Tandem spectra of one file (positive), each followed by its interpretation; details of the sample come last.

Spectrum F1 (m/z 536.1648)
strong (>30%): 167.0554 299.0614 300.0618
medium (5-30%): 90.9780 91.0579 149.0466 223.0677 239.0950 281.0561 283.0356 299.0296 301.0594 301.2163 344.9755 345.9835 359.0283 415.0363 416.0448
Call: Likely siloxane background ion. RT = 408 s

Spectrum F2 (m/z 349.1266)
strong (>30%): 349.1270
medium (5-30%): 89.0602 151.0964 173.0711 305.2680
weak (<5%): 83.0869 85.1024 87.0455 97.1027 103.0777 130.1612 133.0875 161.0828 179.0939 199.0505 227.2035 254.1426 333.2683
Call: Fragments with one fitting formula: 161.0828 C8H9N4+, 89.0602 C4H9O2+. No confident formula. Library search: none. RT = 397 s

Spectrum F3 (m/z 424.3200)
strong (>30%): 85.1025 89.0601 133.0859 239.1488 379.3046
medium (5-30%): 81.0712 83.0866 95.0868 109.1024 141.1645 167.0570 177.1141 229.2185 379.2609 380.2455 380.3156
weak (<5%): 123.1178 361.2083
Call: Fragments with one fitting formula: 141.1645 C10H21+, 89.0601 C4H9O2+. No confident formula. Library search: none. RT = 392 s

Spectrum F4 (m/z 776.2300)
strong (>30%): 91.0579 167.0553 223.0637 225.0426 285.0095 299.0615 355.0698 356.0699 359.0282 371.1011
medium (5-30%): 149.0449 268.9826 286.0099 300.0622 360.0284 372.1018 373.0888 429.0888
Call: Likely siloxane background ion. RT = 379 s

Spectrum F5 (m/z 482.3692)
strong (>30%): 89.0602 [C4H9O2+] 133.0860 482.3722 [precursor]
medium (5-30%): 85.1019 [C6H13+] 95.0866 [C7H11+] 177.1145 [C11H15NO+•] 263.2014 [C17H27O2+] 283.1752 [C12H27O7+ (C12H25NO lost)] 437.3549
weak (<5%): 83.0867 [C6H11+] 97.1021 [C7H13+] 130.1606 134.0900 205.1082 [C9H17O5+] 284.1837 376.2469 438.3542 447.3543
Call: C24H52NO8+; most likely C24H48O8 as [M+NH4]+. No structure assigned. Class: Carboxylic acids and derivatives. RT = 397 s

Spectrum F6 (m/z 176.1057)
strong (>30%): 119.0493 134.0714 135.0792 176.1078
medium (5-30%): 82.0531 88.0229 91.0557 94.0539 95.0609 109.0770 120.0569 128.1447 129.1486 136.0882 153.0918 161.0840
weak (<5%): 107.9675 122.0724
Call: Fragments with one fitting formula: 134.0714 C7H8N3+. No confident formula. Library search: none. RT = 400 s

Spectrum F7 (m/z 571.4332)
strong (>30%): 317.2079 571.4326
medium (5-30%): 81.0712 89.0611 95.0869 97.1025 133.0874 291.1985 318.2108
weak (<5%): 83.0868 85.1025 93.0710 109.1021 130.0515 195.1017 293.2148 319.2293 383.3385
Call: Ion formula C34H60NaO5+; adduct and structure open. RT = 382 s

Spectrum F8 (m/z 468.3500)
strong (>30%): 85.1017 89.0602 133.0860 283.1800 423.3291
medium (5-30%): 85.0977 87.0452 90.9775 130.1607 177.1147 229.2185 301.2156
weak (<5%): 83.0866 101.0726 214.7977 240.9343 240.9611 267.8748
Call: Neutral losses: CH3NO to 423.3291. Fragments with one fitting formula: 89.0602 C4H9O2+, 85.1017 C6H13+. No confident formula. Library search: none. RT = 407 s

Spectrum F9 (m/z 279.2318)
strong (>30%): 81.0704 [C6H9+ (C12H22O2 lost)] 95.0860 [C7H11+ (C11H20O2 lost)] 109.1016 [C8H13+ (C10H18O2 lost)] 149.0232
medium (5-30%): 79.0555 83.0868 93.0702 [C7H9+ (C11H22O2 lost)] 97.1025 107.0858 [C8H11+ (C10H20O2 lost)] 121.1014 123.1170 [C9H15+ (C9H16O2 lost)] 135.1169 137.1327 [C10H17+ (C8H14O2 lost)] 149.1343 150.0286 219.0565 245.2299 279.2322 [precursor]
Call: Ion formula C18H31O2+; adduct and structure open. Class: Fatty Acyls. RT = 387 s

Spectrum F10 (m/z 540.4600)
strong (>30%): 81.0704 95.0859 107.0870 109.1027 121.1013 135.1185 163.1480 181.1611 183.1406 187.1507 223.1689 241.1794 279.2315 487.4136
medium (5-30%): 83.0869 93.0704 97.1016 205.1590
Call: Fragments with one fitting formula: 163.1480 C12H19+, 97.1016 C7H13+, 95.0859 C7H11+, 93.0704 C7H9+, 81.0704 C6H9+. Formula candidates: C32H62NO5+ 0.16. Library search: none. RT = 388 s

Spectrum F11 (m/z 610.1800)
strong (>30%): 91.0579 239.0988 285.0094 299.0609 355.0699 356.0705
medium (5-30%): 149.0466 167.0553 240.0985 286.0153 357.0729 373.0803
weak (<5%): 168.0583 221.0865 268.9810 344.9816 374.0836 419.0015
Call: Likely siloxane background ion. RT = 412 s

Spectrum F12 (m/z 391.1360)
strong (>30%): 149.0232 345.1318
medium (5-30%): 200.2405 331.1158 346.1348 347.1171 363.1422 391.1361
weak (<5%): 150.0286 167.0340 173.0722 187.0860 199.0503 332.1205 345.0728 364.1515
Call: Neutral losses: CO to 363.1422, CH2O2 to 345.1318, C2H4O2 to 331.1158. No confident formula. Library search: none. RT = 407 s

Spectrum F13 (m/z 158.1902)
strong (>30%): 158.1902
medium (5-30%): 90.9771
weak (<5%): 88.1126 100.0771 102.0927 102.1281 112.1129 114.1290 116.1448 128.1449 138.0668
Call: Best ion formula, uncertain: C10H24N+. The call may need more than this one scan. RT = 413 s

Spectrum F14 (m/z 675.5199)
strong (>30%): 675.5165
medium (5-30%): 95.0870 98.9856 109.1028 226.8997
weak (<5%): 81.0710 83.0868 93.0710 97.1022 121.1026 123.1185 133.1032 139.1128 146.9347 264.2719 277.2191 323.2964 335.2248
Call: Best ion formula, uncertain: C39H72NaO7+. This ion alone may not settle the call. RT = 377 s

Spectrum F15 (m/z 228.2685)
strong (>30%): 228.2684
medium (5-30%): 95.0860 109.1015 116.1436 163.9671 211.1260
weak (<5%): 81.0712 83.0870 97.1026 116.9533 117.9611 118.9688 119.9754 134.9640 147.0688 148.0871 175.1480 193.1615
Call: Best ion formula, uncertain: C15H34N+. RT = 391 s

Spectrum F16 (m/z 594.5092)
strong (>30%): 183.1378 [C11H19O2+] 279.2315 [C18H31O2+]
medium (5-30%): 81.0705 [C6H9+] 83.0869 93.0714 95.0870 109.1015 [C8H13+] 121.1029 123.1186 135.1168 141.1291 153.1273 [C10H17O+] 184.1439 251.2368 [C17H31O+] 261.2260 277.2159 [C18H29O2+] 280.2352 297.2419 [C18H33O3+]
Call: C36H68NO5+; most likely C36H64O5 as [M+NH4]+. No structure assigned. RT = 391 s

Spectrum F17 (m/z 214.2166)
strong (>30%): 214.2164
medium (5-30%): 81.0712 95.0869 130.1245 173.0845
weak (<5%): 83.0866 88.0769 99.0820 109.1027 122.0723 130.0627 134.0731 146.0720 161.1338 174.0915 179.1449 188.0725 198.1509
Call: Best ion formula, uncertain: C13H28NO+. RT = 386 s

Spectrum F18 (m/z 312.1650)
strong (>30%): 89.0602 [C4H9O2+] 133.0861 239.1488 [C10H23O6+ (C2H3NO2 lost)]
medium (5-30%): 81.0713 83.0868 91.0558 93.0714 95.0871 107.0869 109.1015 [C8H13+] 125.0980 135.1186 138.0549 240.1563 267.1482 277.2208 293.2164 295.2322
Call: Best ion formula, uncertain: C12H26NO8+. The call may need more than this one scan. RT = 381 s

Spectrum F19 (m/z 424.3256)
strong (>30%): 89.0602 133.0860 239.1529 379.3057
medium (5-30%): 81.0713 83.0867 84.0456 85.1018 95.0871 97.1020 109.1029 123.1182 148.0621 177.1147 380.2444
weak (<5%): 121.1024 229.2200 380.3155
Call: Neutral losses: CH3NO to 379.3057. Fragments with one fitting formula: 148.0621 C6H6N5+, 97.1020 C7H13+, 89.0602 C4H9O2+, 85.1018 C6H13+. Formula candidates: C21H46NO7+ 0.16. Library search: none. RT = 379 s

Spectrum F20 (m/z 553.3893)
strong (>30%): 313.1805 [C15H30NaO3S+] 553.3895 [precursor]
medium (5-30%): 263.1977 [C15H28NaO2+] 314.1836
weak (<5%): 315.1778
Call: C30H58NaO5S+; most likely C30H58O5S as [M+Na]+. No structure assigned. RT = 393 s.
Possible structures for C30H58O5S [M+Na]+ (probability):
  Didodecyl 3,3'-sulphinylbispropionate, CCCCCCCCCCCCOC(=O)CC[S+]([O-])CCC(=O)OCCCCCCCCCCCC, p=0.37
  something else, p=0.63

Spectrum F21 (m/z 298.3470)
strong (>30%): 298.3463 [precursor]
medium (5-30%): 186.2216 [C12H28N+ (C8H16 lost)]
weak (<5%): 81.0712 83.0863 [C6H11+] 85.1024 87.0451 89.0603 95.0865 99.0816 102.1293 107.0865 109.1026 121.1022 123.1180 133.0876 149.1337 187.2272 283.1778
Call: Best ion formula, uncertain: C20H44N+. RT = 394 s

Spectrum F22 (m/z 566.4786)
strong (>30%): 79.0556 81.0704 [C6H9+] 93.0703 [C7H9+] 95.0860 [C7H11+] 97.1016 [C7H13+] 107.0858 [C8H11+] 109.1016 [C8H13+] 121.1013 125.0962 135.1169 189.1121 [C9H17O4+] 277.2161 [C18H29O2+] 295.2262 [C18H31O3+]
medium (5-30%): 83.0861 [C6H11+] 105.0703 [C8H9+] 139.1117 [C9H15O+] 149.1327 [C11H17+] 279.2316 [C18H31O2+]
Call: Best ion formula, uncertain: C34H64NO5+. RT = 382 s

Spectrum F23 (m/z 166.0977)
strong (>30%): 124.0871 [C6H10N3+ (C2H2O lost)] 125.0822 166.0974 [precursor]
medium (5-30%): 83.0609 [C4H7N2+ (C4H5NO lost)] 125.0713 [C6H9N2O+ (C2H3N lost)] 148.0868 [C8H10N3+ (H2O lost)]
weak (<5%): 84.0451 107.0606 109.0764 150.0662 150.1025
Call: C8H12N3O+; most likely C8H11N3O as [M+H]+. No structure assigned. RT = 399 s.
Possible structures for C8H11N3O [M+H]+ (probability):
  N-(2,5-dimethylpyrimidin-4-yl)acetamide, CC(=O)Nc1nc(C)ncc1C (in silico), p=0.09
  CC(=O)Nc1cnc(C)nc1C (in silico), p=0.04
  CC(=O)Nc1nc(C)cnc1C (in silico), p=0.04
  something else, p=0.83

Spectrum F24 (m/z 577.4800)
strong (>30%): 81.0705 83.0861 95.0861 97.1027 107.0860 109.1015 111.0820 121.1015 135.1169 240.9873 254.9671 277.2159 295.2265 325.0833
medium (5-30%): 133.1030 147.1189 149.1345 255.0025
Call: Fragments with one fitting formula: 109.1015 C8H13+, 107.0860 C8H11+, 95.0861 C7H11+, 83.0861 C6H11+, 81.0705 C6H9+. No confident formula. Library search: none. RT = 378 s

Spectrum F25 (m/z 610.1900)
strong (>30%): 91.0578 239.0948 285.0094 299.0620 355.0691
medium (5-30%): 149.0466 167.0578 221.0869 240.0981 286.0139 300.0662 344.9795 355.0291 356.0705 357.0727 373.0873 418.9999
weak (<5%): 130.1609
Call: Likely siloxane background ion. RT = 405 s

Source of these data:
Source given for the study: Homo sapiens
Mass spectrometer: Q Exactive
Preparation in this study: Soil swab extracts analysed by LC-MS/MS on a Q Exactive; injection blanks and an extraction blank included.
Sample: health: post rupture; material: soil beneath corpse left hip; treatment: corpse decomposition; setting: pine forest; time: 18 days since placement
Project: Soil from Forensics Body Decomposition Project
